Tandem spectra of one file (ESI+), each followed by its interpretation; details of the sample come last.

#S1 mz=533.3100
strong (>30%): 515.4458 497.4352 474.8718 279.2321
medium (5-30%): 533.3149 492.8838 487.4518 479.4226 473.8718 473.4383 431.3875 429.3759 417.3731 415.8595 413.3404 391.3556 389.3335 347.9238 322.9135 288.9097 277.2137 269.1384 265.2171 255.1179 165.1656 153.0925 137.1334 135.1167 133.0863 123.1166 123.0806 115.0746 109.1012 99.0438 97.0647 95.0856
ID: Ion formula probably C30H45O8+. A better scan would help confirm this. Observed at 10.7 min.

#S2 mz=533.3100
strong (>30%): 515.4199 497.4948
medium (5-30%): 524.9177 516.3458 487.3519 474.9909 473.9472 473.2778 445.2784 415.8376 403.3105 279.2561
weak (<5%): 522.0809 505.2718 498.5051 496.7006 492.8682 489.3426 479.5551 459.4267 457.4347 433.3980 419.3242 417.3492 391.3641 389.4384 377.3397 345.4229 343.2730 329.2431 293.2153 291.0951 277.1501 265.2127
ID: Ion formula probably C30H45O8+. A better scan would help confirm this. Much of the strong signal is not assigned to this ion. Observed at 10.7 min.

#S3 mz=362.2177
strong (>30%): 115.0753 [C6H11O2+] 113.0597 [C6H9O2+] 99.0439 [C5H7O2+] 97.0645 [C6H9O+]
medium (5-30%): 320.8402 319.8327 312.3096 283.8636 161.0724 160.0265 157.0855 [C8H13O3+] 139.0762 [C8H11O2+] 131.0706 [C6H11O3+] 127.9196 123.0805 [C8H11O+] 111.0804 [C7H11O+] 101.0596 [C5H9O2+] 95.0855 [C7H11+] 92.9874
ID: C17H32NO7+; most likely C17H28O7 as [M+NH4]+. No structure assigned. A better scan would help confirm this. Observed at 10.8 min.

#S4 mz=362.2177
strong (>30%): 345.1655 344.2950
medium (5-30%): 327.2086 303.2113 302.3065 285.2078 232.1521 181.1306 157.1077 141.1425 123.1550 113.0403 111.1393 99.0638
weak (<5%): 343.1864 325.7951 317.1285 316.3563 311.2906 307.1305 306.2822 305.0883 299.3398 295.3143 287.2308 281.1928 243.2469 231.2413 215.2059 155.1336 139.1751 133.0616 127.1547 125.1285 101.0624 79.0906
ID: Ion formula probably C17H32NO7+. A better scan would help confirm this. Observed at 10.8 min.

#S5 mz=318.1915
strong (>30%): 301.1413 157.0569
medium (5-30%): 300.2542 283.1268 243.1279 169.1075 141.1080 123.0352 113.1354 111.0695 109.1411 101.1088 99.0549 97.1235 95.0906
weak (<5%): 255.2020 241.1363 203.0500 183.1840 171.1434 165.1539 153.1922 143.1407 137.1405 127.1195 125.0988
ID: Ion formula C15H28NO6+; adduct and structure open. A better scan would help confirm this. Much of the strong signal is not assigned to this ion. Observed at 10.8 min.

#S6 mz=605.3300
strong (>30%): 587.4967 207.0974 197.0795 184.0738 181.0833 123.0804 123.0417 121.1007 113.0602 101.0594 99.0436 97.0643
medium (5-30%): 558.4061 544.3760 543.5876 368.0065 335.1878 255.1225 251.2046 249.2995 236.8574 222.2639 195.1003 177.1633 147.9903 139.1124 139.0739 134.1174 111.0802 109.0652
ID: Small ions: 139.1124 C9H15O+, 134.1174 C6H16NO2+, 123.0804 C8H11O+, 121.1007 C9H13+, 113.0602 C6H9O2+, 111.0802 C7H11O+, 109.0652 C7H9O+, 101.0594 C5H9O2+. No formula scored well. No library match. Observed at 10.8 min.

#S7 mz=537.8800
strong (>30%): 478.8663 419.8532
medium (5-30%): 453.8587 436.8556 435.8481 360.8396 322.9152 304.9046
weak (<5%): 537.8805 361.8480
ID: Reads as inorganic or metal-containing ion. Observed at 10.9 min.

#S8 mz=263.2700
strong (>30%): 132.1384 [C7H18NO+]
medium (5-30%): 245.2265 245.1534 104.9923
weak (<5%): 245.1900 245.1174 227.1438 217.1595 217.1224 203.1067 161.1330 137.0962 123.1171 123.0805 109.1011 95.0852
ID: Ion formula probably C14H35N2O2+. Observed at 10.9 min.

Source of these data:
Acquired on: LTQ Velos ETD
Method: LC-MS/MS lipidomics, positive mode
Run type: pooled QC
Data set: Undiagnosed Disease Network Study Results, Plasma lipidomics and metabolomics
